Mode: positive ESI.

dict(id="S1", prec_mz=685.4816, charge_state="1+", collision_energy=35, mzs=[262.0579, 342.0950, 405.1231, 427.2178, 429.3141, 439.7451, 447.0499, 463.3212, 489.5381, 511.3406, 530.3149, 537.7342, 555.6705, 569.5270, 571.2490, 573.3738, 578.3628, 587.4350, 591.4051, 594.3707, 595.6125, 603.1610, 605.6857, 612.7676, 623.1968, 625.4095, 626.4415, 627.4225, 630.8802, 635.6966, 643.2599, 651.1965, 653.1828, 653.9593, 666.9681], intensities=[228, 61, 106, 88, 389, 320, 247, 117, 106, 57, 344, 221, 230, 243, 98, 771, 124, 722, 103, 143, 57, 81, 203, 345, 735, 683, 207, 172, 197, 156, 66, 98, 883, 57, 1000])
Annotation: Best ion formula, uncertain: C38H70O8P+. This scan alone may not settle the call. Some main peaks are unassigned, so the spectrum may be mixed. It comes off at 46.3 min.

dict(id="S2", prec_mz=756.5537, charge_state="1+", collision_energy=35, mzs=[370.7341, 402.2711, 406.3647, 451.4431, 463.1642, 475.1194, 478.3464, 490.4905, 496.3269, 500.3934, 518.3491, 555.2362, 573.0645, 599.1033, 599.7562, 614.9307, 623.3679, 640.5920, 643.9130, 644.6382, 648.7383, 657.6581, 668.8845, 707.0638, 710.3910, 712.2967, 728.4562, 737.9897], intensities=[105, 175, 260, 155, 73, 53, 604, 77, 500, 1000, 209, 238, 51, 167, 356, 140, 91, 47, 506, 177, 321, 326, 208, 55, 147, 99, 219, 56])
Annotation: Best ion formula, uncertain: C42H79NO8P+. Some main peaks are unassigned, so the spectrum may be mixed. It comes off at 46.3 min.

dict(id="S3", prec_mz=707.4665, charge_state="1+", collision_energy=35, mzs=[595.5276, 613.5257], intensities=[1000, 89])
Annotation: Best ion formula, uncertain: C38H69NaO8P+. Another ion of the same compound would help confirm this. Some main peaks are unassigned, so the spectrum may be mixed. It comes off at 46.3 min.

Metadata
Species named by the depositors: Brassica oleracea var. capitata
MS platform: LTQ-FT (Thermo Fisher Scientific)
This injection: cultivar: Kinkei201gou; tissue: leaf; organism: Brassica oleracea var. capitata
Study: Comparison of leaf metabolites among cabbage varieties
